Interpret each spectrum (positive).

{"spectrum_id": 1, "charge_state": "1+", "prec_mz": 439.3892, "ions": [[81.0704, 3], [95.0859, 3], [120.1020, 5, "C5H14NO2+"], [320.2943, 100, "C21H38NO+ (C5H13NO2 lost)"], [321.2975, 29], [322.3011, 2], [439.3889, 11, "precursor"]]}
ID: Likely CCCCCC=CCC=CCCCCCCCC(=O)NCCC[N+](C)(C)CC(O)CO or a close isomer (C26H51N2O3, [M]+). (p = 0.76). Elutes at 5.1 min.
Chance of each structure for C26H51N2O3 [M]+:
- CCCCCC=CCC=CCCCCCCCC(=O)NCCC[N+](C)(C)CC(O)CO, p=0.76
- other, p=0.24

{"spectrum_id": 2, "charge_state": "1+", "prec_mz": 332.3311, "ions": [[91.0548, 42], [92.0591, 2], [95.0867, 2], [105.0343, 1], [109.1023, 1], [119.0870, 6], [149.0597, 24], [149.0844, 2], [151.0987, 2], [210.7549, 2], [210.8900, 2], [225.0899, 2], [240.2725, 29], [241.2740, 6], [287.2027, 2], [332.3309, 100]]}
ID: Ion formula probably C23H42N+. The call may need more than this one scan. Elutes at 7.1 min.

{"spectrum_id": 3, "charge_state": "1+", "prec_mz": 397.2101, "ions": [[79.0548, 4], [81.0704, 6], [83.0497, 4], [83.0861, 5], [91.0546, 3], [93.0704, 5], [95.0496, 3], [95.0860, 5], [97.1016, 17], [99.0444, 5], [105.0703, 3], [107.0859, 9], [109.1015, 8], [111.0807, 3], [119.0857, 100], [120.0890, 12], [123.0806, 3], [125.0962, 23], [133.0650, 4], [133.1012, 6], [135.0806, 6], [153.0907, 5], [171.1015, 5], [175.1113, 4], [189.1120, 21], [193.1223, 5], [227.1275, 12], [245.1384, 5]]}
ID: Fragments with one fitting formula: 135.0806 C9H11O+, 133.1012 C10H13+, 119.0857 C9H11+, 109.1015 C8H13+, 107.0859 C8H11+, 99.0444 C5H7O2+, 97.1016 C7H13+, 93.0704 C7H9+, 81.0704 C6H9+. Elutes at 4.9 min.

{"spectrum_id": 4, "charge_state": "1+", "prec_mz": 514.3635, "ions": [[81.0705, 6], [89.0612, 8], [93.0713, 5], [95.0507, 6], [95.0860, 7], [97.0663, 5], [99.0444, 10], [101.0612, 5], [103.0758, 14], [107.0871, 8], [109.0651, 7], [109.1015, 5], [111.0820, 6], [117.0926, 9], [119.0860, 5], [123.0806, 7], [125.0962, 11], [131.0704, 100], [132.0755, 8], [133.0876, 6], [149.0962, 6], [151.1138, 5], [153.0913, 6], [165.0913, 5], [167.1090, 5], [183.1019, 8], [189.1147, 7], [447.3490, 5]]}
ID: Fragments with one fitting formula: 131.0704 C6H11O3+, 109.0651 C7H9O+, 103.0758 C5H11O2+, 99.0444 C5H7O2+, 95.0860 C7H11+, 81.0705 C6H9+. Elutes at 4.0 min.

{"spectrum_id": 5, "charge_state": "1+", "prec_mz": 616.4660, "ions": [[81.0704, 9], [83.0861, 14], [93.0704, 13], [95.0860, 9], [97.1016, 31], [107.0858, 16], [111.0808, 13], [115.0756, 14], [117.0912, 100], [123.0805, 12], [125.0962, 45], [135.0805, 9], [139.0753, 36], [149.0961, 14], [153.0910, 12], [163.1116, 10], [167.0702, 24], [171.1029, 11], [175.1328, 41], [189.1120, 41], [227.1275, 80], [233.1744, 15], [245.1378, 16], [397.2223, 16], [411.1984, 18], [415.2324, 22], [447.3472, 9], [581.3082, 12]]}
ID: Fragments with one fitting formula: 117.0912 C6H13O2+, 115.0756 C6H11O2+, 111.0808 C7H11O+, 107.0858 C8H11+, 97.1016 C7H13+, 95.0860 C7H11+, 93.0704 C7H9+, 83.0861 C6H11+, 81.0704 C6H9+. Elutes at 4.5 min.

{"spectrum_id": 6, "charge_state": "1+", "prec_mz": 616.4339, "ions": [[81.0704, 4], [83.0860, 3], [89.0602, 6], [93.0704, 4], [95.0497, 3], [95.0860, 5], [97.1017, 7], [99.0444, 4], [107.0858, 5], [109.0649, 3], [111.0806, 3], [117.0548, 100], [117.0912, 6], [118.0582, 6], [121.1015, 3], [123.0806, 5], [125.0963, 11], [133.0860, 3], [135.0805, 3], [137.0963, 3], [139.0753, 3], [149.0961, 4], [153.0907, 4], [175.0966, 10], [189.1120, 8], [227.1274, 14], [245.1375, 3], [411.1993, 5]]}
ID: Tentative formulas, best first: C33H63NO7P+ 0.53. If right, neutral C33H62NO7P, [M+H]+. Assuming C33H63NO7P+: main product ions: 227.1274 C12H19O4+, 189.1120 C9H17O4+, 175.0966 C8H15O4+, 117.0912 C6H13O2+, 117.0548 C5H9O3+, 107.0858 C8H11+, 97.1017 C7H13+, 95.0860 C7H11+, 81.0704 C6H9+. Elutes at 4.3 min.

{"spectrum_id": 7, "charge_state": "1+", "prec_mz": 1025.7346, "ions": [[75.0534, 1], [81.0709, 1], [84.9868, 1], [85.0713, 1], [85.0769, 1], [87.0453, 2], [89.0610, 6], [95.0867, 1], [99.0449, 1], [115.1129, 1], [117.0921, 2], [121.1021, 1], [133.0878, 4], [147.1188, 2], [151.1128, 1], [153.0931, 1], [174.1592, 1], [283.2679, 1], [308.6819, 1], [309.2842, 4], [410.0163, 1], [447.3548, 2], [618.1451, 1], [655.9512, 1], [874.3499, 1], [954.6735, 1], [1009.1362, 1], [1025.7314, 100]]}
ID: Fragments with one fitting formula: 151.1128 C10H15O+, 121.1021 C9H13+, 99.0449 C5H7O2+, 85.0769 C4H9N2+. Elutes at 6.2 min.

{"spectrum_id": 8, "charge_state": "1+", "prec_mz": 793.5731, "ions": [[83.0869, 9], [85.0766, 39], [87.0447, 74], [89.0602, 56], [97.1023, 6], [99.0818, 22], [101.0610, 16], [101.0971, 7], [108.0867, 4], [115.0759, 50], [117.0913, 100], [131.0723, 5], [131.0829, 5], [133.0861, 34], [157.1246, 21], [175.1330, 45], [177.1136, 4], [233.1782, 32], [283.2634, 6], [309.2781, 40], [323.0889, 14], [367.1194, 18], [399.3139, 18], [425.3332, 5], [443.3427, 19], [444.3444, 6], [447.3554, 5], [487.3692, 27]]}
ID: Fragments with one fitting formula: 133.0861 C6H13O3+, 117.0913 C6H13O2+, 115.0759 C6H11O2+, 89.0602 C4H9O2+, 87.0447 C4H7O2+, 85.0766 C4H9N2+. Elutes at 6.7 min.

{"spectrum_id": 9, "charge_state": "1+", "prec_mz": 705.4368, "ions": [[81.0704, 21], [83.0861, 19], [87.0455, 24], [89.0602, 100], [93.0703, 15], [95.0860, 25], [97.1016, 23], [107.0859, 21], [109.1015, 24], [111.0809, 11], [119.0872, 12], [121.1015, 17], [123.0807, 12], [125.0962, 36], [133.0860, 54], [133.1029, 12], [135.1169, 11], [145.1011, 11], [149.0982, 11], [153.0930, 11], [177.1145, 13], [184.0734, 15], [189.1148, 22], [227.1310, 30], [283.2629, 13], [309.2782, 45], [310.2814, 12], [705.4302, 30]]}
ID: Fragments with one fitting formula: 145.1011 C11H13+, 135.1169 C10H15+, 121.1015 C9H13+, 111.0809 C7H11O+, 109.1015 C8H13+, 107.0859 C8H11+, 97.1016 C7H13+, 95.0860 C7H11+, 93.0703 C7H9+, 89.0602 C4H9O2+, 83.0861 C6H11+, 81.0704 C6H9+. Elutes at 5.1 min.

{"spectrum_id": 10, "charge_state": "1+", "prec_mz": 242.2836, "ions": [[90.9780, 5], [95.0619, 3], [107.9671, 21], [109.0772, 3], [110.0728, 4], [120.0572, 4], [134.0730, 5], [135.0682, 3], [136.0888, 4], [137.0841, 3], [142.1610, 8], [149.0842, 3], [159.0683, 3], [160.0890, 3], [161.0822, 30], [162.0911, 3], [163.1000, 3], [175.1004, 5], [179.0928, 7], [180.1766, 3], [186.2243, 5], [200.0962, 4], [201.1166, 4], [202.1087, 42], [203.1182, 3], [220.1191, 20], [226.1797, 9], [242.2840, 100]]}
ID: Ion formula probably C16H36N+. Much of the strong signal is not assigned to this ion. Elutes at 7.4 min.

{"spectrum_id": 11, "charge_state": "1+", "prec_mz": 415.2339, "ions": [[79.0549, 12, "C6H7+"], [81.0704, 25, "C6H9+"], [83.0498, 12, "C5H7O+"], [83.0861, 28, "C6H11+"], [93.0704, 23, "C7H9+"], [95.0859, 23, "C7H11+"], [97.0654, 12, "C6H9O+"], [97.1016, 78, "C7H13+"], [99.0445, 21, "C5H7O2+"], [107.0859, 35, "C8H11+"], [109.0651, 14, "C7H9O+"], [109.1016, 28, "C8H13+"], [111.0807, 19, "C7H11O+"], [119.0871, 13], [121.1013, 16, "C9H13+"], [123.0807, 19], [125.0962, 100], [133.1013, 15, "C10H13+"], [135.0805, 13, "C9H11O+"], [153.0930, 12], [167.0703, 23, "C9H11O3+"], [171.1035, 12], [181.0498, 15, "C9H9O4+"], [189.1120, 52, "C9H17O4+"], [227.1276, 42, "C12H19O4+ (C9H16O4 lost)"], [253.1791, 14, "C15H25O3+ (C6H10O5 lost)"], [297.2421, 28, "C18H33O3+ (C3H2O5 lost)"], [335.2215, 30, "C20H31O4+ (CH4O4 lost)"]]}
ID: Likely formula C21H34O8 ([M+H]+, ion C21H35O8+). (p = 0.76). Elutes at 4.5 min.

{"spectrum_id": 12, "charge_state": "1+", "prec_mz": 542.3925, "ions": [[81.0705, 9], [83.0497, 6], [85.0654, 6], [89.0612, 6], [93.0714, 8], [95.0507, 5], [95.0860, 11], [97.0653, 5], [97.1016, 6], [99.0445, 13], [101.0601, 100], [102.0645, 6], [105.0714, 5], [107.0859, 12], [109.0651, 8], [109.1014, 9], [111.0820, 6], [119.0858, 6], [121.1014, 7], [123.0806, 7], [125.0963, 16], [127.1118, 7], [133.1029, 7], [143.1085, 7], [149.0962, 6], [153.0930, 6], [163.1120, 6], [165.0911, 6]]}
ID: Fragments with one fitting formula: 163.1120 C11H15O+, 121.1014 C9H13+, 119.0858 C9H11+, 109.1014 C8H13+, 109.0651 C7H9O+, 107.0859 C8H11+, 101.0601 C5H9O2+, 99.0445 C5H7O2+, 97.1016 C7H13+, 97.0653 C6H9O+, 95.0860 C7H11+, 85.0654 C5H9O+, 83.0497 C5H7O+, 81.0705 C6H9+. Elutes at 4.7 min.

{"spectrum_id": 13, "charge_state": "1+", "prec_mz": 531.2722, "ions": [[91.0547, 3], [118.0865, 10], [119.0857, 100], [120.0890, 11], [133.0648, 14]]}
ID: Fragments with one fitting formula: 119.0857 C9H11+, 118.0865 C5H12NO2+. Elutes at 4.9 min.

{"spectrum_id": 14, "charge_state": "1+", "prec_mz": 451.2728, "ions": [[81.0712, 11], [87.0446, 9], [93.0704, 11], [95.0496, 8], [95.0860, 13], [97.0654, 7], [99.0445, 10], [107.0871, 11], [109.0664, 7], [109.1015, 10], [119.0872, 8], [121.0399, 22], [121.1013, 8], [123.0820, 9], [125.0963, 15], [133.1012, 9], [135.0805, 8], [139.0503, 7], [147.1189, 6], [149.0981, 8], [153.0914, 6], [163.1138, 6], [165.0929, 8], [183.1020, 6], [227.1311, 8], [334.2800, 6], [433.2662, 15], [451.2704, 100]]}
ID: Fragments with one fitting formula: 139.0503 C6H7N2O2+, 133.1012 C10H13+, 121.1013 C9H13+, 109.1015 C8H13+, 99.0445 C5H7O2+, 97.0654 C6H9O+, 95.0860 C7H11+, 95.0496 C6H7O+, 93.0704 C7H9+, 87.0446 C4H7O2+. Elutes at 4.3 min.

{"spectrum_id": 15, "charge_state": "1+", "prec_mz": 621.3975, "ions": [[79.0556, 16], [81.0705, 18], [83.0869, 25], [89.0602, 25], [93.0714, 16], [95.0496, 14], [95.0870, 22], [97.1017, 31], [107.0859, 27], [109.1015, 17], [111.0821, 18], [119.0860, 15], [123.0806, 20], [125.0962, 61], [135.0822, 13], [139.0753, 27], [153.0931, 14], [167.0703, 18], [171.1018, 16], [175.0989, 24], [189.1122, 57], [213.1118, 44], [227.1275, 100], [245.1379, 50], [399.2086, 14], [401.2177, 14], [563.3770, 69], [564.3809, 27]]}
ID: Fragments with one fitting formula: 119.0860 C9H11+, 109.1015 C8H13+, 107.0859 C8H11+, 97.1017 C7H13+, 95.0496 C6H7O+, 89.0602 C4H9O2+, 81.0705 C6H9+. Elutes at 4.3 min.

{"spectrum_id": 16, "charge_state": "1+", "prec_mz": 216.1959, "ions": [[81.0705, 33, "C6H9+ (C6H17NO2 lost)"], [82.0737, 2], [83.0862, 3], [85.1017, 35, "C6H13+ (C6H13NO2 lost)"], [86.1051, 3], [95.0860, 38, "C7H11+ (C5H15NO2 lost)"], [96.0894, 4], [97.1015, 4, "C7H13+ (C5H13NO2 lost)"], [107.0858, 2], [125.0961, 3], [137.1324, 8, "C10H17+ (C2H9NO2 lost)"], [155.1430, 32, "C10H19O+ (C2H7NO lost)"], [156.1466, 4], [159.1165, 2], [198.1852, 31, "C12H24NO+ (H2O lost)"], [199.1693, 100, "C12H23O2+ (NH3 lost)"], [200.1725, 16], [216.1958, 69, "precursor"]]}
ID: [M+H]+ of C12H25NO2; a weak lead is NAE 10:0, CCCCCCCCCC(=O)NCCO or something close to it. Likely class: Organonitrogen compounds. (p = 0.50). Elutes at 4.2 min.
Chance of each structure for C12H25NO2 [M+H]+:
- NAE 10:0, CCCCCCCCCC(=O)NCCO, p=0.39
- 2-aminoethyl decanoate, CCCCCCCCCC(=O)OCCN, p=0.07
- other, p=0.54

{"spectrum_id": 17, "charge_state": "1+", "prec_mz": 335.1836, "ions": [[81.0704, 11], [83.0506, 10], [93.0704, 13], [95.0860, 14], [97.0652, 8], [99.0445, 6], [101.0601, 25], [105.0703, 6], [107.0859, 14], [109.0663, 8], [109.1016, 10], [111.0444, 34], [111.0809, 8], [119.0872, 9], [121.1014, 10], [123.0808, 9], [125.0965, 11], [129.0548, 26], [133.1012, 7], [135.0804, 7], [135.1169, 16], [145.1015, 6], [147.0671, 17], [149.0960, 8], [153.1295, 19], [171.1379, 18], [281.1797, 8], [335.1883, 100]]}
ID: Fragments with one fitting formula: 145.1015 C11H13+, 135.1169 C10H15+, 133.1012 C10H13+, 129.0548 C6H9O3+, 121.1014 C9H13+, 111.0809 C7H11O+, 111.0444 C6H7O2+, 109.1016 C8H13+, 107.0859 C8H11+, 105.0703 C8H9+, 101.0601 C5H9O2+, 99.0445 C5H7O2+, 97.0652 C6H9O+, 95.0860 C7H11+, 93.0704 C7H9+, 81.0704 C6H9+. Tentative formulas, best first: C19H27O5+ 0.10. Elutes at 4.2 min.

{"spectrum_id": 18, "charge_state": "1+", "prec_mz": 591.3865, "ions": [[81.0705, 12, "C6H9+"], [83.0861, 26, "C6H11+"], [93.0704, 11, "C7H9+"], [95.0870, 9], [97.1016, 33, "C7H13+"], [107.0858, 15, "C8H11+"], [109.1015, 13, "C8H13+"], [111.0807, 21, "C7H11O+"], [125.0962, 53], [133.1013, 9, "C10H13+"], [139.0754, 13, "C8H11O2+"], [153.0930, 13], [157.0860, 14, "C8H13O3+"], [171.1017, 11, "C9H15O3+"], [175.0966, 32, "C8H15O4+"], [189.1121, 50, "C9H17O4+"], [213.1120, 61, "C11H17O4+"], [227.1277, 100, "C12H19O4+"], [228.1308, 11], [245.1380, 28, "C12H21O5+"], [369.1965, 11], [383.2061, 22, "C20H31O7+"], [387.2076, 17], [399.2377, 20, "C21H35O7+ (C13H20O lost)"], [401.2164, 28, "C20H33O8+ (C14H22 lost)"], [439.2691, 17, "C24H39O7+ (C10H16O lost)"], [539.2819, 17], [557.2927, 16]]}
ID: Ion formula probably C34H55O8+. (p = 0.59). Elutes at 4.6 min.

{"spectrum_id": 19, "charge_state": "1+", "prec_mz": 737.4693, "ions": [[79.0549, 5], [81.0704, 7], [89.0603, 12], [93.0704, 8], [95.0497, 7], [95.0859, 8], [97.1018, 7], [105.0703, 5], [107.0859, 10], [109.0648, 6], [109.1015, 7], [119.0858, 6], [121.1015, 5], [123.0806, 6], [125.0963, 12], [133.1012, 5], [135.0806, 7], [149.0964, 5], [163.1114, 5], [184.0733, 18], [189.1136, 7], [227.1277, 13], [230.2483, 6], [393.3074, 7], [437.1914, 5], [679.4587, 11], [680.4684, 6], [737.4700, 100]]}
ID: Fragments with one fitting formula: 149.0964 C10H13O+, 133.1012 C10H13+, 121.1015 C9H13+, 119.0858 C9H11+, 109.1015 C8H13+, 107.0859 C8H11+, 105.0703 C8H9+, 97.1018 C7H13+, 95.0859 C7H11+, 95.0497 C6H7O+, 93.0704 C7H9+, 89.0603 C4H9O2+, 81.0704 C6H9+, 79.0549 C6H7+. Elutes at 4.8 min.

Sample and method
Organism or sample type: Homo sapiens
MS platform: Q Exactive
Preparation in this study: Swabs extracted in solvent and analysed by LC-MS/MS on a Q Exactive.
Sample metadata: material: skin swab
Study: MS Group 3 through 3
